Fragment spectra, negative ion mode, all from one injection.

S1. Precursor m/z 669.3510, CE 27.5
59.013 (7)  83.049 (4)  119.049 (5)  161.024 (6)[C9H5O3-]  195.139 (9)[C12H19O2-]
205.123 (10)[C13H17O2-]  209.118 (100)[C12H17O3-]  210.122 (6)  223.134 (98)[C13H19O3-]  224.138 (7)
227.129 (16)[C12H19O4-]  235.082 (5)[C9H15O7-]  253.093 (10)[C9H17O8-]  459.225 (12)[C22H35O10-]
Result: Ion formula probably C34H53O13-. Estimated probability 0.56.

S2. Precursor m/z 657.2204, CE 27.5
107.013 (14)  125.024 (87)  136.052 (18)  151.003 (36)  284.033 (14)[C15H8O6-•]
297.150 (19)[C19H21O3-]  315.161 (16)[C19H23O4-]  343.156 (29)[C20H23O5-]  369.135 (51)[C21H21O6-]  391.156 (13)[C24H23O5-]
477.157 (18)[C27H25O8- (C6H12O6 lost)]  495.167 (86)[C27H27O9- (C6H10O5 lost)]  639.211 (12)[C33H35O13- (H2O lost)]  657.220 (100)[C33H37O14- (precursor)]
Result: Likely formula C33H38O14 ([M-H]-, ion C33H37O14-). Estimated probability 0.98.

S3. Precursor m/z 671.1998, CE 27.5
59.011 (10)  96.957 (14)  151.003 (11)  163.112 (12)[C11H15O-]  207.102 (34)[C12H15O3-]
209.118 (63)[C12H17O3-]  225.113 (33)[C12H17O4-]  284.033 (13)[C15H8O6-•]  449.162 (12)[C26H25O7-]  467.172 (43)[C26H27O8-]
495.167 (100)[C27H27O9- (C6H8O6 lost)]  496.171 (15)  653.318 (11)  671.203 (68)[C33H35O15- (precursor)]
Result: Ion formula probably C33H35O15-. Estimated probability 0.51.

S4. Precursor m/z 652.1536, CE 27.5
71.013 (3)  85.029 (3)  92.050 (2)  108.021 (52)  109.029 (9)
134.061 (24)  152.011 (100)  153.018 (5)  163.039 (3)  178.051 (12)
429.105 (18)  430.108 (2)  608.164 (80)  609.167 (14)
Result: Mass differences fit CO2 to 608.164. Small ions: 108.021 C4H2N3O-.

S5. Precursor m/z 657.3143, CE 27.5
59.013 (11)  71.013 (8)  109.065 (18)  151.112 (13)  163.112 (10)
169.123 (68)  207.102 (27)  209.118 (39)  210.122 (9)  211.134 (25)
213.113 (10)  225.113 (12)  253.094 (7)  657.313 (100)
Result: Formula candidates: C33H45N4O10- (score 0.22, explains 97%).

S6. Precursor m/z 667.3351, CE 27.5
59.013 (18)  71.013 (12)  109.065 (27)  163.112 (15)[C11H15O-]  195.139 (14)[C12H19O2-]
205.123 (14)[C13H17O2-]  207.103 (75)[C12H15O3-]  223.134 (100)[C13H19O3-]  225.113 (33)[C12H17O4-]  253.094 (12)[C9H17O8-]
395.224 (12)[C25H31O4-]  413.234 (17)[C25H33O5-]  649.325 (34)[C34H49O12- (H2O lost)]  667.335 (50)[C34H51O13- (precursor)]
Result: Likely formula C34H52O13 ([M-H]-, ion C34H51O13-). Estimated probability 0.85.

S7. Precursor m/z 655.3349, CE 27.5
71.013 (2)  209.118 (100)[C12H17O3-]  210.122 (5)  227.129 (6)[C12H19O4-]  235.083 (4)
253.093 (5)[C9H17O8-]
Result: Likely formula C33H52O13 ([M-H]-, ion C33H51O13-). Estimated probability 0.76.

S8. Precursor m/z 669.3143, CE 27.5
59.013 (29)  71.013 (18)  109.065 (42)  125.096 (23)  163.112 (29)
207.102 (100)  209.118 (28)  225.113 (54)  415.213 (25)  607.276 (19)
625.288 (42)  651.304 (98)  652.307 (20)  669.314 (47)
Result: Mass differences fit H2O to 651.304. Formula candidates: C34H45N4O10- (score 0.59, explains 88%). The first would be C34H46N4O10 as [M-H]-. Under C34H45N4O10-: peaks explained: 651.304 C34H43N4O9-, 625.288 C32H41N4O9-, 225.113 C12H17O4-, 209.118 C12H17O3-, 207.102 C12H15O3-.

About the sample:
Study organism: Causonis japonica
Acquired on: Q Exactive
Project: Reference metabolome of Causonis japonica, several tissues, redundant spectra removed
